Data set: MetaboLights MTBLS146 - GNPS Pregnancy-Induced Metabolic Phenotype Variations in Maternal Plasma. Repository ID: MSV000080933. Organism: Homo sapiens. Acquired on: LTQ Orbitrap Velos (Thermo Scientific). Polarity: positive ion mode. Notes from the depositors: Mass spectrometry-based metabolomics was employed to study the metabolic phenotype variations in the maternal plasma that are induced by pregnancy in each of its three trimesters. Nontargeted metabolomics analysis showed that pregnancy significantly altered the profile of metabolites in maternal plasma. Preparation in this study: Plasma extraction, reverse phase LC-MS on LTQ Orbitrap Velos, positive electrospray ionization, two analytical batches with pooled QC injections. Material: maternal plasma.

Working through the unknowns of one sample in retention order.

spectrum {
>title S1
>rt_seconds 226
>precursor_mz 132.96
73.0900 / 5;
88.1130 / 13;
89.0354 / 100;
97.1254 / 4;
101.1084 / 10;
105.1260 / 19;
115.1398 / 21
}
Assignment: Likely inorganic or metal-containing ion. This scan alone may not settle the call.

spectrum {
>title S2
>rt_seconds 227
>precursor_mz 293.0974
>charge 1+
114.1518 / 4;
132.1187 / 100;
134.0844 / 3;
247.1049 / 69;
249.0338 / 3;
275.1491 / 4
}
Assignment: Likely metal adduct ion. This scan alone may not settle the call.

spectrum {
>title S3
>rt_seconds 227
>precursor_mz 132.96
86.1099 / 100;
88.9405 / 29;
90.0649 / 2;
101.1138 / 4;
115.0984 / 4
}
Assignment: Likely inorganic or metal-containing ion. This scan alone may not settle the call.

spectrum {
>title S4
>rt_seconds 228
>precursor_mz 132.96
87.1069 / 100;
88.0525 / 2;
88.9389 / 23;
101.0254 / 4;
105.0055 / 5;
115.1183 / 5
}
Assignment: Likely inorganic or metal-containing ion. This scan alone may not settle the call.

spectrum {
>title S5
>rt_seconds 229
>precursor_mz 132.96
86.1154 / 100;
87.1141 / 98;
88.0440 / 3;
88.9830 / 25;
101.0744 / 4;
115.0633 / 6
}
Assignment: Likely inorganic or metal-containing ion. This scan alone may not settle the call.

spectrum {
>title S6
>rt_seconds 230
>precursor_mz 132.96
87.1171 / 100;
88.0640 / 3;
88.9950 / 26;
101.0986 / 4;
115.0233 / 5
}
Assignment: Likely inorganic or metal-containing ion. This scan alone may not settle the call.

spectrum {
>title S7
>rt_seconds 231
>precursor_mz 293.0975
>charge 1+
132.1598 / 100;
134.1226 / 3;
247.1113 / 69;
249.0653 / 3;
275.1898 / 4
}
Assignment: Likely metal adduct ion. This scan alone may not settle the call.

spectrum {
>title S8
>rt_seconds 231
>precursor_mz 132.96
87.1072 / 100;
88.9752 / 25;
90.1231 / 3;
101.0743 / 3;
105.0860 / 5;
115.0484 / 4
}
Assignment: Likely inorganic or metal-containing ion. This scan alone may not settle the call.

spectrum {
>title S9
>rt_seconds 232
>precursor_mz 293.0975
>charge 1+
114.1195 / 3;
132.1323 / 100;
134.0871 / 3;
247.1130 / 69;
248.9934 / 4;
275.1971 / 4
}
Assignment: Likely metal adduct ion. This scan alone may not settle the call.

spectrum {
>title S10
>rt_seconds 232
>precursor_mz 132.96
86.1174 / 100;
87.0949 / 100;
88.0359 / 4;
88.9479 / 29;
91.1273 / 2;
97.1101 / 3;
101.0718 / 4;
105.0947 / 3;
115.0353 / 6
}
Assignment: Likely inorganic or metal-containing ion. This scan alone may not settle the call.

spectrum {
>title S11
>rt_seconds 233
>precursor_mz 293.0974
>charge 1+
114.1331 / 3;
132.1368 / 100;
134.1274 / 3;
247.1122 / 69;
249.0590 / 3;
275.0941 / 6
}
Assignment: Likely metal adduct ion. This scan alone may not settle the call.

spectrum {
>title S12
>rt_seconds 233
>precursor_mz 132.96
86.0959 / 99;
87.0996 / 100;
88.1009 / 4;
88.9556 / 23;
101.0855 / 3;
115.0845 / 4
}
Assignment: Likely inorganic or metal-containing ion. This scan alone may not settle the call.

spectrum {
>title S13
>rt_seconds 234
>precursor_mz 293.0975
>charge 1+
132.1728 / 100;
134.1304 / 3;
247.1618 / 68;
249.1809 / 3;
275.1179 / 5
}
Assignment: Likely metal adduct ion. This scan alone may not settle the call.

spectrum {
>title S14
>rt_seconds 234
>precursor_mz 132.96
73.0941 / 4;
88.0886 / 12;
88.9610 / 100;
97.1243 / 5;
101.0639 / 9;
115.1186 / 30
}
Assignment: Likely inorganic or metal-containing ion. This scan alone may not settle the call.

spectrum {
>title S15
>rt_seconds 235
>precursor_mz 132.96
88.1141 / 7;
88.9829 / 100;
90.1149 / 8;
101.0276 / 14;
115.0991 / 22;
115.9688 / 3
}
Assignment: Likely inorganic or metal-containing ion. This scan alone may not settle the call.

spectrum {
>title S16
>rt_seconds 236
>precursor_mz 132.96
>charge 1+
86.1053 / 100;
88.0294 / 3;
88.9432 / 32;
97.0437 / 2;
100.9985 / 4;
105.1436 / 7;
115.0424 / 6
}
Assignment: Likely inorganic or metal-containing ion. This scan alone may not settle the call.

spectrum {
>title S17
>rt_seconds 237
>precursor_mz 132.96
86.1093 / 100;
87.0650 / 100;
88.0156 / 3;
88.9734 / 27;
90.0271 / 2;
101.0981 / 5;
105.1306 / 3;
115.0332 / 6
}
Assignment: Likely inorganic or metal-containing ion. This scan alone may not settle the call.

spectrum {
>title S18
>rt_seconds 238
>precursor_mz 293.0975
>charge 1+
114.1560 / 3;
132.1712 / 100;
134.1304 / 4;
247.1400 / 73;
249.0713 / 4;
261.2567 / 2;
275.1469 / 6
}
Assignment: Likely metal adduct ion. This scan alone may not settle the call.

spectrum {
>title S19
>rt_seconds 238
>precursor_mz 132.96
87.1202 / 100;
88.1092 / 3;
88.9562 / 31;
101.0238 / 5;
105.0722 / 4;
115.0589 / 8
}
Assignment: Likely inorganic or metal-containing ion. This scan alone may not settle the call.

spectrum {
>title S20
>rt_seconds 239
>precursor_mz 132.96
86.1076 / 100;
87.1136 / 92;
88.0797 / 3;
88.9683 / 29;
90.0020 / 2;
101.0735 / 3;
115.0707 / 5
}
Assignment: Likely inorganic or metal-containing ion. This scan alone may not settle the call.

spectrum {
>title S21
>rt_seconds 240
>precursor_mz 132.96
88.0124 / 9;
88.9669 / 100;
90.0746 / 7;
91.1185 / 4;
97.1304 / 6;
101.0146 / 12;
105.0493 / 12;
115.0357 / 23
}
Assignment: Likely inorganic or metal-containing ion. This scan alone may not settle the call.

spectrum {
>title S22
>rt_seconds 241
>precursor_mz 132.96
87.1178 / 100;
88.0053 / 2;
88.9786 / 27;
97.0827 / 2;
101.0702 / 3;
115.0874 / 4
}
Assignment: Likely inorganic or metal-containing ion. This scan alone may not settle the call.
